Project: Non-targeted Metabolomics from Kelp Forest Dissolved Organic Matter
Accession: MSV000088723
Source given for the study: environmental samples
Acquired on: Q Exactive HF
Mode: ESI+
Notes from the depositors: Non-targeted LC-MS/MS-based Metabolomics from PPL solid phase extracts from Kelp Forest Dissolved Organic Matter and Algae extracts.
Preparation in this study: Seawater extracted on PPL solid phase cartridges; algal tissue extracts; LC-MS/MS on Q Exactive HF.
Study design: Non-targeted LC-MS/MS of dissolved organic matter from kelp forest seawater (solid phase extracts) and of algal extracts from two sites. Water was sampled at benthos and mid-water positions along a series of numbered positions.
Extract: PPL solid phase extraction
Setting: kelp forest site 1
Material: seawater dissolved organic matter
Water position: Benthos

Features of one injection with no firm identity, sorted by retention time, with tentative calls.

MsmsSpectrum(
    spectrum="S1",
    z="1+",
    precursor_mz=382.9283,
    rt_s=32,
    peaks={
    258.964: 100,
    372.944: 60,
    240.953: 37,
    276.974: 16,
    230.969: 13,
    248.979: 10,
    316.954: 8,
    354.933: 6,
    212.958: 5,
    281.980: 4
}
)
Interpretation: Likely inorganic or metal-containing ion. (p = 0.80)

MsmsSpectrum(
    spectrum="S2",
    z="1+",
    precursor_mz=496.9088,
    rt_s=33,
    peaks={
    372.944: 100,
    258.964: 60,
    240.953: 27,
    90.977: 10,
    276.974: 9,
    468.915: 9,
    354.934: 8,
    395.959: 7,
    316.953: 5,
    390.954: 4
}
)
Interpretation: Likely inorganic or metal-containing ion. (p = 0.80)

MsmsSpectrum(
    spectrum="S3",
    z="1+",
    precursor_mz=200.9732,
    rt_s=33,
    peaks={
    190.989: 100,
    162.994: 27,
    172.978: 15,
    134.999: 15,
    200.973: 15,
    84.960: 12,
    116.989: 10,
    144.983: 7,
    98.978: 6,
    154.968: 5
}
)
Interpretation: Likely calcium adduct ion: CaC8H3NO3+. (p = 0.93)

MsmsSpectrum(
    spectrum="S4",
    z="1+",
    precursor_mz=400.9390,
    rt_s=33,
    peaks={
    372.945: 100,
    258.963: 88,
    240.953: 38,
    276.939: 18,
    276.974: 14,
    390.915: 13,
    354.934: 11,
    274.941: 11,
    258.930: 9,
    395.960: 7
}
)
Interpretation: Likely inorganic or metal-containing ion. (p = 0.80)

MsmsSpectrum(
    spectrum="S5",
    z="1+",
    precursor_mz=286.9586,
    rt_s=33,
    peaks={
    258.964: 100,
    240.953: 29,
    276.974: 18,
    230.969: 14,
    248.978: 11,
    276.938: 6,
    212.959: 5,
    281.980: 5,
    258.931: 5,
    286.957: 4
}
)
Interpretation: Likely inorganic or metal-containing ion. (p = 0.80)

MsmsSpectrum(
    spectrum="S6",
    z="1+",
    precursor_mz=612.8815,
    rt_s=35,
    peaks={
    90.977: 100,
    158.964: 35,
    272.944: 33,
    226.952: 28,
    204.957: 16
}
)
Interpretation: Likely inorganic or metal-containing ion. (p = 0.80)

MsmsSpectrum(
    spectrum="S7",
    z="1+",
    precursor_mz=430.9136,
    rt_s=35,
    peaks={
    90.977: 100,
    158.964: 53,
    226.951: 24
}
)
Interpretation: Likely salt cluster ion: C6H6O12Na7+. (p = 0.84)

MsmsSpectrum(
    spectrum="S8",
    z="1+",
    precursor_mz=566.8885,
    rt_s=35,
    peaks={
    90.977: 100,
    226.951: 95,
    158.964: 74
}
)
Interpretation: Likely inorganic or metal-containing ion. (p = 0.80)

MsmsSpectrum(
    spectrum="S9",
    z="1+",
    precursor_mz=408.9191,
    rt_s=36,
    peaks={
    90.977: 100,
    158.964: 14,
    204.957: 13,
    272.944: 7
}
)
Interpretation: Likely inorganic or metal-containing ion. (p = 0.80)

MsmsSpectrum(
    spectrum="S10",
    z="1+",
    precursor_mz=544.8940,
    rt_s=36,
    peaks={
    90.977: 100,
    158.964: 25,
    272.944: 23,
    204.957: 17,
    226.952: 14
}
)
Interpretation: Likely inorganic or metal-containing ion. (p = 0.80)

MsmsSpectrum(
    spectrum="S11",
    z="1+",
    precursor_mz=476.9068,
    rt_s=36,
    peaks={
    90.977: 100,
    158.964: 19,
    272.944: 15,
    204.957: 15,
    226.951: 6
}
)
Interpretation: Likely inorganic or metal-containing ion. (p = 0.80)

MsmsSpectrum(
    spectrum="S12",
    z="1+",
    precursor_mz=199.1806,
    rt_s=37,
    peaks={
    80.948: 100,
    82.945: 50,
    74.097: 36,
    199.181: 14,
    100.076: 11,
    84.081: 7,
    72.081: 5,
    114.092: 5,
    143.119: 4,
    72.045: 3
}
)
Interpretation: Best ion formula, uncertain: C11H23N2O+. A better scan would help confirm this. Some main peaks are unassigned, so the spectrum may be mixed.

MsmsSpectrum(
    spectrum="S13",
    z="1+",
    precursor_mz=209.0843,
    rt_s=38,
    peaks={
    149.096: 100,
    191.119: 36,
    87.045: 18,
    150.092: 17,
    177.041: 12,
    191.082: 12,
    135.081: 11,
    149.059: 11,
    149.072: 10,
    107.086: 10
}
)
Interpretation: Small ions: 107.086 C8H11+, 87.045 C4H7O2+.

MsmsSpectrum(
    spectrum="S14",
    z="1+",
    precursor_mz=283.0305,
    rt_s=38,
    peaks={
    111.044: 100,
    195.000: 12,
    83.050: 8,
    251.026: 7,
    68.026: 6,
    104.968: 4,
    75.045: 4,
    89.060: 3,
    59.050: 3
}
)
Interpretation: Formula candidates: C12H12ClN2O2S+ (score 0.63, explains 73%); C8H11O11+ (score 0.08, explains 59%). The first would be C12H11ClN2O2S as [M+H]+. If C12H12ClN2O2S+: assigned ions: 195.000 C5H8ClN2O2S+, 111.044 C6H7O2+, 83.050 C5H7O+.

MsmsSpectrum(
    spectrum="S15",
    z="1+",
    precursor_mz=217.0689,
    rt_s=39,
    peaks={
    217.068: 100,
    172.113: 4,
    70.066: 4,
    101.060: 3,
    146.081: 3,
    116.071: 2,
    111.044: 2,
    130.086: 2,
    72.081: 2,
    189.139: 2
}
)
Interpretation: Small ions: 111.044 C6H7O2+, 101.060 C5H9O2+.

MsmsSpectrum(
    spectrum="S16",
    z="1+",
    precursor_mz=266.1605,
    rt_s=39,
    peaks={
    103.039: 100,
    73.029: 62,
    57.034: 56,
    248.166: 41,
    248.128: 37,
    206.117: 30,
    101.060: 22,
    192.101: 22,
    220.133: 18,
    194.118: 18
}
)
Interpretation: Small ions: 103.039 C4H7O3+, 101.060 C5H9O2+, 73.029 C3H5O2+.

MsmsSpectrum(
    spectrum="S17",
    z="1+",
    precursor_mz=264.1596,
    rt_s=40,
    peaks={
    264.159: (100, "C15H22NO3+ (precursor)"),
    246.111: 6,
    246.152: 5,
    190.123: (4, "C12H16NO+ loss of C3H6O2"),
    218.118: (3, "C13H16NO2+ loss of C2H6O"),
    204.102: (3, "C12H14NO2+ loss of C3H8O"),
    190.086: (2, "C11H12NO2+ loss of C4H10O"),
    204.139: (2, "C13H18NO+ loss of C2H4O2"),
    220.133: (2, "C13H18NO2+ loss of C2H4O"),
    232.097: 2
}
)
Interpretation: Ion formula C15H22NO3+; adduct and structure open. (p = 0.93)

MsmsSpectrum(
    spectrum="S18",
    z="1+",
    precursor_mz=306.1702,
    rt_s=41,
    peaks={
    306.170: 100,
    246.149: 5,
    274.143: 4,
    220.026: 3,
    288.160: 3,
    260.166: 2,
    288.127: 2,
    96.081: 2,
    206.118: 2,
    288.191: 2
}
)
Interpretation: Ion formula C17H24NO4+; adduct and structure open.

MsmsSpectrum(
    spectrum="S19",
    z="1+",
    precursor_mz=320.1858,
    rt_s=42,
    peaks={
    320.185: (100, "C18H26NO4+ (precursor)"),
    74.097: (12, "C4H12N+"),
    303.328: 3,
    238.127: 3,
    86.993: 2
}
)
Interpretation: Best ion formula, uncertain: C18H26NO4+. (p = 0.82)

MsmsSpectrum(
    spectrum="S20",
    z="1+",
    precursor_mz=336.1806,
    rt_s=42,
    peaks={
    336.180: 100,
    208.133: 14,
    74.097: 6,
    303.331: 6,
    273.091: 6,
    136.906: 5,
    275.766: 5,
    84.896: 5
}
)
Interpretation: Best ion formula, uncertain: C18H26NO5+.

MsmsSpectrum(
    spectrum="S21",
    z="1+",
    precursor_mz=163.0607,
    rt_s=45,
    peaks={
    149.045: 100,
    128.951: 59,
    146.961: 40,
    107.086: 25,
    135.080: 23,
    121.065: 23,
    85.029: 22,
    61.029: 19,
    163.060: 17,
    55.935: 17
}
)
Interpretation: Best ion formula, uncertain: C6H11O5+. A better scan would help confirm this.

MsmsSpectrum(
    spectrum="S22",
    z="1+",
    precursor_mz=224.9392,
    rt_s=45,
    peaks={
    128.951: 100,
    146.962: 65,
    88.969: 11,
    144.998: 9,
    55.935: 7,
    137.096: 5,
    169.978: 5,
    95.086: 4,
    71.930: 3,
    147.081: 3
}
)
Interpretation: Likely inorganic or metal-containing ion. (p = 0.80)

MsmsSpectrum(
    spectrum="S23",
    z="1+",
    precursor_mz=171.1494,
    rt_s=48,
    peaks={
    89.071: (100, "C3H9N2O+ loss of C6H10"),
    171.149: (87, "C9H19N2O+ (precursor)"),
    72.045: (83, "C3H6NO+ loss of C6H13N"),
    83.086: (28, "C6H11+ loss of C3H8N2O"),
    111.044: 13,
    55.055: (12, "C4H7+"),
    83.050: (8, "C5H7O+ loss of C4H12N2"),
    98.984: 6,
    140.107: (5, "C8H14NO+ loss of CH5N"),
    69.034: (4, "C4H5O+")
}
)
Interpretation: Tentatively 3-Cyclohexyl-1,1-dimethylurea, CN(C)C(=O)NC1CCCCC1 or a related isomer (C9H18N2O, [M+H]+). (p = 0.51).
Possible structures for C9H18N2O [M+H]+ (probability): 3-Cyclohexyl-1,1-dimethylurea, CN(C)C(=O)NC1CCCCC1: 0.27; something else: 0.73

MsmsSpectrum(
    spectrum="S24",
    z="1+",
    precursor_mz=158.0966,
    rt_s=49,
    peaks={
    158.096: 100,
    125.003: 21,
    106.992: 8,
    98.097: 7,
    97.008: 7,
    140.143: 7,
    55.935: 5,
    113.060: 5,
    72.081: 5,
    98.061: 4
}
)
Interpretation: Unassigned.

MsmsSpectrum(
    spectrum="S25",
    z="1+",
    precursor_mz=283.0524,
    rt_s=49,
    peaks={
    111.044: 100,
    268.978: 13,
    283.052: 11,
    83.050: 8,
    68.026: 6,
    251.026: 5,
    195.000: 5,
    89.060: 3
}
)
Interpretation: Small ions: 83.050 C5H7O+. Formula candidates: C17H12ClO2+ (score 0.40, explains 76%).

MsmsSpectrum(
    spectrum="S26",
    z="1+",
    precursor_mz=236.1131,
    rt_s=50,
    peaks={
    126.055: (100, "C6H8NO2+"),
    218.877: 77,
    138.055: (67, "C7H8NO2+ loss of C2H10O4"),
    84.045: (53, "C4H6NO+"),
    98.060: (48, "C5H8NO+"),
    144.065: (35, "C6H10NO3+ loss of C3H8O3"),
    88.076: (32, "C4H10NO+"),
    97.029: (31, "C5H5O2+"),
    99.044: (30, "C5H7O2+"),
    218.081: 28
}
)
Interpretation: Best ion formula, uncertain: C9H18NO6+. (p = 0.66).
Possible structures for C9H17NO6 [M+H]+ (probability): COC1C(O)C(CO)OC(O)C1NC(C)=O: 0.19; Methyl 2-acetamido-2-deoxy-glucopyranoside, COC1OC(CO)C(O)C(O)C1NC(C)=O: 0.14; COC1C(CO)OC(O)C(NC(C)=O)C1O: 0.05; COC1OC(CO)C(NC(C)=O)C(O)C1O: 0.03; CCC(=O)NC1C(O)OC(CO)C(O)C1O: 0.03; something else: 0.56

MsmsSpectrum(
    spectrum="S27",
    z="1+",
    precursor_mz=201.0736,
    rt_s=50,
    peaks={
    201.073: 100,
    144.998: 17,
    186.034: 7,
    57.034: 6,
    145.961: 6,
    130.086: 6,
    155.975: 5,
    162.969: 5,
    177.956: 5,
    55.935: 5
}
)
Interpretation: Not annotated.

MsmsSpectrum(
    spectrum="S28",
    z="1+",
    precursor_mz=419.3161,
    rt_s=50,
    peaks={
    71.086: (100, "C5H11+"),
    149.024: (69, "C8H5O3+"),
    85.102: (50, "C6H13+"),
    57.071: (40, "C4H9+"),
    267.013: 6,
    210.144: 5,
    70.040: 5,
    68.906: 5
}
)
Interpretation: C26H43O4+; most likely C26H42O4 as [M+H]+. No structure assigned. Class: Benzene and substituted derivatives. (p = 0.97).
Possible structures for C26H42O4 [M+H]+ (probability): Diisononyl phthalate, CC(C)CCCCCCOC(=O)c1ccccc1C(=O)OCCCCCCC(C)C: 0.30; Bis(3,5,5-trimethylhexyl) phthalate, CC(CCOC(=O)c1ccccc1C(=O)OCCC(C)CC(C)(C)C)CC(C)(C)C: 0.05; bis(2,4-dimethylheptyl) benzene-1,2-dicarboxylate, CCCC(C)CC(C)COC(=O)c1ccccc1C(=O)OCC(C)CC(C)CCC: 0.03; something else: 0.62

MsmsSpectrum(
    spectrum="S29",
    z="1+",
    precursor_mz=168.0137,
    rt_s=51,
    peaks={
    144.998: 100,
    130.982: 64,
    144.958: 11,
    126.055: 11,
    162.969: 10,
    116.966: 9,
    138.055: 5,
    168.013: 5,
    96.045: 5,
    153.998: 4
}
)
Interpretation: Likely inorganic or metal-containing ion. A better scan would help confirm this. (p = 0.78)

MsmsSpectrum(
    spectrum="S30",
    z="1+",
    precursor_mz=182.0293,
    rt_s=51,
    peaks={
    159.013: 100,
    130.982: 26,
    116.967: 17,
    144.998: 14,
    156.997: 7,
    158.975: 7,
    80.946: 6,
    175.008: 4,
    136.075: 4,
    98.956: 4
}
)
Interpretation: Likely inorganic or metal-containing ion. A better scan would help confirm this. (p = 0.78)
